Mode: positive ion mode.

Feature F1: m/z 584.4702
strong (>30%): 89.0592 [C4H9O2+] 133.0853 [C6H13O3+]
medium (5-30%): 57.0699 [C4H9+] 71.0852 [C5H11+] 73.0644 [C4H9O+] 85.1007 [C6H13+] 117.0904 [C6H13O2+] 177.1113 [C8H17O4+] 285.2769 [C18H37O2+] 371.2260 [C16H35O9+] 567.4446 [C30H63O9+ (NH3 lost)]
weak (<5%): 83.0850 87.0435 [C4H7O2+] 97.1005 221.1370 329.3032 584.4735 [precursor]
Result: Tentatively CCCCCCCCCCCCCCOCCOCCOCCOCCOCCOCCOCCOCCO or a related isomer (C30H62O9, [M+NH4]+). Likely class: Organooxygen compounds. tR 673 s.
Ranked candidates for C30H62O9 [M+NH4]+: 0.56 CCCCCCCCCCCCCCOCCOCCOCCOCCOCCOCCOCCOCCO; 0.44 something else

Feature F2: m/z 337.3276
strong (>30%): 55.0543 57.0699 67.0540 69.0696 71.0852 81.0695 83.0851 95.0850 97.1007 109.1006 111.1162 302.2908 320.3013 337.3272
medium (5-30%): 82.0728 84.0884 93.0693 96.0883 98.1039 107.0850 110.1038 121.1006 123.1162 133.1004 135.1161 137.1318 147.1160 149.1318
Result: Ion formula C22H42NO+; adduct and structure open. The selected precursor is its M+1 isotope peak. tR 673 s.

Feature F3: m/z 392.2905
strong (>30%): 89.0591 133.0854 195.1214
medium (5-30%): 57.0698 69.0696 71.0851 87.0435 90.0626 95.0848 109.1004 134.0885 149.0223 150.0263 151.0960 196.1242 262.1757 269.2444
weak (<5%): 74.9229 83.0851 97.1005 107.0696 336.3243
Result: Low-mass fragments fit 151.0960 C6H15O4+, 149.0223 C8H5O3+, 133.0854 C6H13O3+, 109.1004 C8H13+, 95.0848 C7H11+, 89.0591 C4H9O2+, 87.0435 C4H7O2+, 71.0851 C5H11+, 69.0696 C5H9+, 57.0698 C4H9+. tR 674 s.

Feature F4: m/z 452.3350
strong (>30%): 89.0592 133.0853 239.1475
medium (5-30%): 57.0699 [C4H9+] 69.0695 [C5H9+] 71.0852 [C5H11+] 85.1007 [C6H13+] 140.1427 149.0225 [C8H5O3+] 151.0959 [C6H15O4+] 177.1114 435.3658
weak (<5%): 83.0851 195.1217 [C8H19O5+] 234.0356
Result: C26H46NO5+; most likely C26H42O5 as [M+NH4]+. No structure assigned. Another ion of the same compound would help confirm this. tR 675 s.

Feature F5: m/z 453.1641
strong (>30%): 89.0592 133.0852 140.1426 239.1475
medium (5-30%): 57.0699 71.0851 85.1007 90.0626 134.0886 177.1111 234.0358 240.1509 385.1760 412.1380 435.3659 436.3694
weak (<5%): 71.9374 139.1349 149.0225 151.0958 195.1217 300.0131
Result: Low-mass fragments fit 140.1426 C9H18N+, 133.0852 C6H13O3+, 89.0592 C4H9O2+, 85.1007 C6H13+, 71.0851 C5H11+, 57.0699 C4H9+. Ranked ion formulas (unconfirmed): C19H30N2NaO7S+ (86% of fragment height); C24H25N2O7+ (75% of fragment height). tR 676 s.

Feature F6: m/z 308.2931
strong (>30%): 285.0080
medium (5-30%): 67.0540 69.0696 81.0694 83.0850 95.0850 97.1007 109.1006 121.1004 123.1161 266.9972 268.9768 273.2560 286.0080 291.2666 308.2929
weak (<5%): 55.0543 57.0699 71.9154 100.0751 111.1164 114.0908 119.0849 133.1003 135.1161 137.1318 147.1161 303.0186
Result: Reads as siloxane background ion. tR 677 s.

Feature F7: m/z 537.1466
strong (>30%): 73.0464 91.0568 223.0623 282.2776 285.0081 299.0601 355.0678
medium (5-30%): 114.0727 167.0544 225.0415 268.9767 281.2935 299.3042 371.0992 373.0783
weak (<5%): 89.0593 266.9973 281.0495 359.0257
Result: Reads as siloxane background ion. tR 677 s.

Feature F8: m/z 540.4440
strong (>30%): 89.0591 133.0852 327.1994 [C14H31O8+]
medium (5-30%): 57.0698 [C4H9+] 71.0852 [C5H11+] 73.0463 85.1007 [C6H13+] 91.0568 177.1111 287.0059 357.0661 358.0655
weak (<5%): 223.0629 225.0600 286.0074 288.0044 301.0584 356.0690 418.9933 523.4177 [C28H59O8+ (NH3 lost)]
Result: Tentatively CCCCCCCCCCCCCCOCCOCCOCCOCCOCCOCCOCCO or a related isomer (C28H58O8, [M+NH4]+). Likely class: Organooxygen compounds. tR 678 s.
Ranked candidates for C28H58O8 [M+NH4]+: 0.57 CCCCCCCCCCCCCCOCCOCCOCCOCCOCCOCCOCCO; 0.43 something else

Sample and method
Sample: method: laboratory 30; run type: blank
Study: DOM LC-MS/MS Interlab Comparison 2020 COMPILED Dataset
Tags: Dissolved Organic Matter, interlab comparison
